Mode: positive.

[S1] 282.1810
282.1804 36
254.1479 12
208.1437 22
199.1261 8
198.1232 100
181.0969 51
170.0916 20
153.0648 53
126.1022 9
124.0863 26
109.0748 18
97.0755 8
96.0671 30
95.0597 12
Best ion formula, uncertain: C14H24N3O3+. Estimated probability 0.56. Retention 3.0 min.
Peak formulas, by exact mass: 282.1804 C14H24N3O3+ precursor | 208.1437 C11H18N3O+ | 198.1232 C9H16N3O2+ | 181.0969 C9H13N2O2+ | 170.0916 C7H12N3O2+ | 153.0648 C7H9N2O2+ | 126.1022 C6H12N3+ | 124.0863 C6H10N3+ | 109.0748 C6H9N2+ | 97.0755 C5H9N2+ | 95.0597 C5H7N2+
Ranked candidates for C14H23N3O3 [M+H]+: CCCCC(=O)NC(Cc1cncn1C)C(=O)OCC (in silico) 13% | something else 87%

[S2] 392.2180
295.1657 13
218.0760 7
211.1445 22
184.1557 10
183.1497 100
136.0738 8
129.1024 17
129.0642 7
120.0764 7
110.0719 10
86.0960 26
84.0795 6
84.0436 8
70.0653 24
[M+H]+ of C20H29N3O5; a weak lead is Pro-Leu-Tyr, CC(C)CC(NC(=O)C1CCCN1)C(=O)NC(Cc1ccc(O)cc1)C(=O)O or something close to it. Estimated probability 0.52. Retention 3.0 min.
Peak formulas, by exact mass: 295.1657 C15H23N2O4+ | 218.0760 C7H12N3O5+ | 211.1445 C11H19N2O2+ | 183.1497 C10H19N2O+ | 129.1024 C6H13N2O+ | 120.0764 C3H10N3O2+ | 110.0719 C5H8N3+ | 86.0960 C5H12N+ | 84.0436 C4H6NO+ | 70.0653 C4H8N+
Ranked candidates for C20H29N3O5 [M+H]+: Pro-Ile-Tyr, CCC(C)C(NC(=O)C1CCCN1)C(=O)NC(Cc1ccc(O)cc1)C(=O)O 25% | Pro-Leu-Tyr, CC(C)CC(NC(=O)C1CCCN1)C(=O)NC(Cc1ccc(O)cc1)C(=O)O 6% | something else 69%

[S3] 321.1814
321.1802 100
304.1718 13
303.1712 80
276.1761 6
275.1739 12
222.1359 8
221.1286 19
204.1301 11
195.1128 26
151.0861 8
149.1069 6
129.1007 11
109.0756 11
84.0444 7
Likely formula C17H24N2O4 ([M+H]+, ion C17H25N2O4+). Retention 3.1 min.

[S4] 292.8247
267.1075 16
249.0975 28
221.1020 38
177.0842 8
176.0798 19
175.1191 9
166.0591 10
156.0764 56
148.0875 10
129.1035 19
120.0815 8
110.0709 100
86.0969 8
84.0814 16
Fragments with one fitting formula: 86.0969 C5H12N+. Formula: undetermined. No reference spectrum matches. Retention 3.1 min.

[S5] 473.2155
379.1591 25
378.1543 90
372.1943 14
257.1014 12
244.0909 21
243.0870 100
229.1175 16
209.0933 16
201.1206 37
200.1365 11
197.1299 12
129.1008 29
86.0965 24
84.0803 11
Fragments with one fitting formula: 86.0965 C5H12N+, 84.0803 C5H10N+. Often a marker: 86.0965 (leucine or isoleucine immonium); isomers are possible. Formula: undetermined. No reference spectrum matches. Retention 3.2 min.

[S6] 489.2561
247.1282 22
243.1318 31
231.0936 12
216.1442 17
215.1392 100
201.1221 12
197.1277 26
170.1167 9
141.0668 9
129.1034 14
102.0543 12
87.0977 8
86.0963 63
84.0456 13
Best ion formula, uncertain: C21H37N4O9+. Estimated probability 0.65. Retention 3.2 min.
Peak formulas, by exact mass: 247.1282 C10H19N2O5+ | 231.0936 C4H15N4O7+ | 215.1392 C10H19N2O3+ | 201.1221 C9H17N2O3+ | 197.1277 C10H17N2O2+ | 170.1167 C9H16NO2+ | 102.0543 C4H8NO2+ | 86.0963 C5H12N+

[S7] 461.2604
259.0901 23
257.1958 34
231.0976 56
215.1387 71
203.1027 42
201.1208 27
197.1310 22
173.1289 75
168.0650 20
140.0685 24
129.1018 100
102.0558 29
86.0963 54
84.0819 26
Fragments with one fitting formula: 168.0650 C8H10NO3+, 129.1018 C6H13N2O+, 86.0963 C5H12N+. Often a marker: 86.0963 (leucine or isoleucine immonium); isomers are possible. Formula: undetermined. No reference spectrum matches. Retention 3.2 min.

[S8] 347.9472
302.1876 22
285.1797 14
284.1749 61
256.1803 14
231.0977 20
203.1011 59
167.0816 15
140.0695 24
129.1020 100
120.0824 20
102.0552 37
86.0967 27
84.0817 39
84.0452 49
Fragments with one fitting formula: 129.1020 C6H13N2O+, 102.0552 C4H8NO2+, 86.0967 C5H12N+. Often a marker: 86.0967 (leucine or isoleucine immonium); isomers are possible. Formula: undetermined. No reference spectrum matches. Retention 3.2 min.

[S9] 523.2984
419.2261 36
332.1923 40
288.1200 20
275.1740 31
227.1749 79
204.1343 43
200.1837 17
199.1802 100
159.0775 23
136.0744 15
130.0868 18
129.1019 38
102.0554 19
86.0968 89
Fragments with one fitting formula: 129.1019 C6H13N2O+, 86.0968 C5H12N+. Often a marker: 86.0968 (leucine or isoleucine immonium); isomers are possible. Formula: undetermined. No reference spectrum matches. Retention 3.3 min.

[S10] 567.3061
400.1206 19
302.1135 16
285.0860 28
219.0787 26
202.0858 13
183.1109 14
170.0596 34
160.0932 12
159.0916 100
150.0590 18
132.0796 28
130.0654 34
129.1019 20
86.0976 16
Fragments with one fitting formula: 159.0916 C10H11N2+, 130.0654 C9H8N+, 129.1019 C6H13N2O+. Often a marker: 159.0916 (tryptophan immonium), 130.0654 (indole methylene); isomers are possible. Formula: undetermined. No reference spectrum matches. Retention 3.3 min.

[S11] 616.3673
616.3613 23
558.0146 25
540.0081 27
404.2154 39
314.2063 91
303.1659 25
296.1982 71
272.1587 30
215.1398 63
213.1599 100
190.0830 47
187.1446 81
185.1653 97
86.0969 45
Fragments with one fitting formula: 86.0969 C5H12N+. Often a marker: 86.0969 (leucine or isoleucine immonium); isomers are possible. Formula: undetermined. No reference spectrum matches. Retention 3.3 min.

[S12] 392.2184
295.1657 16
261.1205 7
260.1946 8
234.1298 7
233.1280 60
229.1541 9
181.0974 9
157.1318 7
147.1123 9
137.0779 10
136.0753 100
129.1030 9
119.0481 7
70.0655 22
Likely formula C20H29N3O5 ([M+H]+, ion C20H30N3O5+). Estimated probability 0.78. Retention 3.4 min.
Peak formulas, by exact mass: 295.1657 C15H23N2O4+ | 233.1280 C13H17N2O2+ | 229.1541 C11H21N2O3+ | 181.0974 C9H13N2O2+ | 147.1123 C6H15N2O2+ | 136.0753 C8H10NO+ | 119.0481 C8H7O+ | 70.0655 C4H8N+
Ranked candidates for C20H29N3O5 [M+H]+: Pro-Tyr-Ile, CCC(C)C(NC(=O)C(Cc1ccc(O)cc1)NC(=O)C1CCCN1)C(=O)O 19% | Tyr-Pro-Leu, CC(C)CC(NC(=O)C1CCCN1C(=O)C(N)Cc1ccc(O)cc1)C(=O)O 13% | Pro-Tyr-Leu, CC(C)CC(NC(=O)C(Cc1ccc(O)cc1)NC(=O)C1CCCN1)C(=O)O 10% | Tyr-Pro-Ile, CCC(C)C(NC(=O)C1CCCN1C(=O)C(N)Cc1ccc(O)cc1)C(=O)O 10% | something else 48%

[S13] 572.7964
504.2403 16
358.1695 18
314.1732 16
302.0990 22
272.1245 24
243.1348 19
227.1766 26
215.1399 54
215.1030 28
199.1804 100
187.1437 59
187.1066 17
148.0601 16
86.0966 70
Fragments with one fitting formula: 148.0601 C5H10NO4+, 86.0966 C5H12N+. Often a marker: 86.0966 (leucine or isoleucine immonium); isomers are possible. Formula: undetermined. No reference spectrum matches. Retention 3.4 min.

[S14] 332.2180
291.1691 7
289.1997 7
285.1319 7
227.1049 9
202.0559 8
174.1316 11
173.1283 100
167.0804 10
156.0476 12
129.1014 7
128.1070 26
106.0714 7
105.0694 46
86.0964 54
Best ion formula, uncertain: C15H30N3O5+. Estimated probability 0.86. Retention 3.4 min.
Peak formulas, by exact mass: 173.1283 C8H17N2O2+ | 167.0804 C8H11N2O2+ | 129.1014 C6H13N2O+ | 128.1070 C7H14NO+ | 105.0694 C8H9+ | 86.0964 C5H12N+
Ranked candidates for C15H29N3O5 [M+H]+: Ser-Ile-Ile, CCC(C)C(NC(=O)C(NC(=O)C(N)CO)C(C)CC)C(=O)O 13% | Ser-Ile-Leu, CCC(C)C(NC(=O)C(N)CO)C(=O)NC(CC(C)C)C(=O)O 9% | Ser-Leu-Leu, CC(C)CC(NC(=O)C(CC(C)C)NC(=O)C(N)CO)C(=O)O 9% | Leu-Ser-Ile, CCC(C)C(NC(=O)C(CO)NC(=O)C(N)CC(C)C)C(=O)O 5% | Ser-Leu-Ile, CCC(C)C(NC(=O)C(CC(C)C)NC(=O)C(N)CO)C(=O)O 4% | something else 60%

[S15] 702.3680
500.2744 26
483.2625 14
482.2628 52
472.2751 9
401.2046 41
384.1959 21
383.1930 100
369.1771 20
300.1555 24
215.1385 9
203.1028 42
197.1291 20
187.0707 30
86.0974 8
Best ion formula, uncertain: C30H52N7O12+. Another ion of the same compound would help confirm this. Estimated probability 0.54. Retention 3.4 min.
Peak formulas, by exact mass: 500.2744 C27H38N3O6+ | 482.2628 C27H36N3O5+ | 215.1385 C10H19N2O3+ | 187.0707 C7H11N2O4+

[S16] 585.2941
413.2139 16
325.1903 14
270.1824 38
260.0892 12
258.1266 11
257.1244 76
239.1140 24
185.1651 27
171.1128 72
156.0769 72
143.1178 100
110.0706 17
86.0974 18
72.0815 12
Fragments with one fitting formula: 171.1128 C8H15N2O2+, 143.1178 C7H15N2O+, 110.0706 C5H8N3+. Often a marker: 110.0706 (histidine immonium); isomers are possible. Formula: undetermined. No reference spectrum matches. Retention 3.5 min.

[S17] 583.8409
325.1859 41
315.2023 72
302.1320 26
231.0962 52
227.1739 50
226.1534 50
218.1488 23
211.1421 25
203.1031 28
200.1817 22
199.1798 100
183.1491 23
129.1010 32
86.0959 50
Fragments with one fitting formula: 86.0959 C5H12N+. Often a marker: 86.0959 (leucine or isoleucine immonium); isomers are possible. Formula: undetermined. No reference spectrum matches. Retention 3.7 min.

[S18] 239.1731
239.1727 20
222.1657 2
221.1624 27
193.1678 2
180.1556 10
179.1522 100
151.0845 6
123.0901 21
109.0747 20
Neutral losses: H2O to 221.1624, C2H4O2 to 179.1522. Formula: undetermined. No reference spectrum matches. Retention 3.7 min.

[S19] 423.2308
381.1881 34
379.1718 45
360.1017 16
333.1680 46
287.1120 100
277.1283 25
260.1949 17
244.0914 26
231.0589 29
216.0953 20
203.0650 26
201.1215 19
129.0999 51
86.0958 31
Fragments with one fitting formula: 86.0958 C5H12N+. Often a marker: 86.0958 (leucine or isoleucine immonium); isomers are possible. Formula: undetermined. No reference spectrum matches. Retention 3.8 min.

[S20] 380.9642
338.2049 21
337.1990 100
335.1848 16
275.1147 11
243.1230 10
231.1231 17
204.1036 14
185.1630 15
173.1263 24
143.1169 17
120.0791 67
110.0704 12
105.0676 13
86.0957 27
Fragments with one fitting formula: 110.0704 C5H8N3+, 86.0957 C5H12N+. Often a marker: 86.0957 (leucine or isoleucine immonium); isomers are possible. Formula: undetermined. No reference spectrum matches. Retention 3.8 min.

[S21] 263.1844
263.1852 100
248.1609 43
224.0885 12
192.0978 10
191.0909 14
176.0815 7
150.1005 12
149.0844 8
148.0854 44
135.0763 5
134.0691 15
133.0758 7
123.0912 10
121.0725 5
Fragments with one fitting formula: 123.0912 C7H11N2+. Formula: undetermined. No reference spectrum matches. Retention 3.8 min.

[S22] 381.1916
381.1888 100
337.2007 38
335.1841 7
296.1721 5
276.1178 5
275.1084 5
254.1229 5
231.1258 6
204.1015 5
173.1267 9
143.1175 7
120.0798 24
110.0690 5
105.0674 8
Neutral losses: CO2 to 337.2007, CH2O2 to 335.1841. Fragments with one fitting formula: 143.1175 C7H15N2O+, 120.0798 C8H10N+. Often a marker: 120.0798 (phenylalanine immonium); isomers are possible. Formula: undetermined. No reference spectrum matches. Retention 3.9 min.

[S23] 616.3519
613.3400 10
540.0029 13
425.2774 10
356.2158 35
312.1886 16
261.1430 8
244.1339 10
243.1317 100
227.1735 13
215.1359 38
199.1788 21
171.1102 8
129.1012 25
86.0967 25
Best ion formula, uncertain: C28H50N5O10+. Estimated probability 0.69. Retention 3.9 min.
Peak formulas, by exact mass: 425.2774 C26H37N2O3+ | 356.2158 C17H30N3O5+ | 261.1430 C11H21N2O5+ | 243.1317 C9H17N5O3+• | 129.1012 C6H13N2O+ | 86.0967 C5H12N+

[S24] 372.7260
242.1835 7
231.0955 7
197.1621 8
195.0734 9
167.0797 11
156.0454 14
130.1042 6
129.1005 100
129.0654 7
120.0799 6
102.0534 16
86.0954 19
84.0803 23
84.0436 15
Fragments with one fitting formula: 129.0654 C5H9N2O2+, 120.0799 C8H10N+, 84.0803 C5H10N+, 84.0436 C4H6NO+. Often a marker: 84.0803 (lysine or pipecolate immonium), 84.0436 (glutamate or glutamine fragment); isomers are possible. Formula: undetermined. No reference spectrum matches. Retention 3.9 min.

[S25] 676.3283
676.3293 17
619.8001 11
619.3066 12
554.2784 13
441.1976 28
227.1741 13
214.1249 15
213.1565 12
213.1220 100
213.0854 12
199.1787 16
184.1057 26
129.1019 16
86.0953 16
Fragments with one fitting formula: 129.1019 C6H13N2O+. Formula: undetermined. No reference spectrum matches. Retention 4.0 min.

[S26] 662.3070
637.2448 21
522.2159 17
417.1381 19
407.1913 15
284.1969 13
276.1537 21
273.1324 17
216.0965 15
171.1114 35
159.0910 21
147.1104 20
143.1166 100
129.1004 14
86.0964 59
Fragments with one fitting formula: 159.0910 C10H11N2+, 86.0964 C5H12N+. Often a marker: 159.0910 (tryptophan immonium), 86.0964 (leucine or isoleucine immonium); isomers are possible. Formula: undetermined. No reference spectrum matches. Retention 4.0 min.

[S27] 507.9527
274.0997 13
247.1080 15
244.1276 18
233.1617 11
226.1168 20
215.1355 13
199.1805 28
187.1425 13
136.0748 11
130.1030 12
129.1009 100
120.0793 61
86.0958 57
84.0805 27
Fragments with one fitting formula: 86.0958 C5H12N+, 84.0805 C5H10N+. Often a marker: 86.0958 (leucine or isoleucine immonium), 84.0805 (lysine or pipecolate immonium); isomers are possible. Formula: undetermined. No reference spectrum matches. Retention 4.0 min.

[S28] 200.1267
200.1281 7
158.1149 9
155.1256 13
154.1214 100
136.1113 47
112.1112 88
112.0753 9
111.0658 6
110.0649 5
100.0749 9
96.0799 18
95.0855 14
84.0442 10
Neutral losses: CH2O2 to 154.1214, CH2O2 + H2O to 136.1113. Fragments with one fitting formula: 136.1113 C9H14N+, 112.1112 C7H14N+, 112.0753 C6H10NO+, 111.0658 C4H7N4+, 96.0799 C6H10N+, 95.0855 C7H11+, 84.0442 C4H6NO+. Formula: undetermined. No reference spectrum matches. Retention 4.1 min.

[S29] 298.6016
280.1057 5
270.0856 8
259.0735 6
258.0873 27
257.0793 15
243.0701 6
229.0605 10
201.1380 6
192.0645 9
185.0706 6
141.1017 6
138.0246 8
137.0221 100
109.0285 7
Formula: undetermined. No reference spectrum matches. Retention 4.1 min.

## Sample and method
Source given for the study: food metagenome
MS platform: maXis
Study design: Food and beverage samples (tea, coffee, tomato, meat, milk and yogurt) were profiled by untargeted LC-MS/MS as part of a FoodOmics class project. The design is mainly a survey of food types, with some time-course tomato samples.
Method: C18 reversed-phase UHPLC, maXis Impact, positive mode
Material: turkey
Extract: ethanol
Title: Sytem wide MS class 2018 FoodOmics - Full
Keywords: GFOP, MS course project, food, beverage, tomato, tea
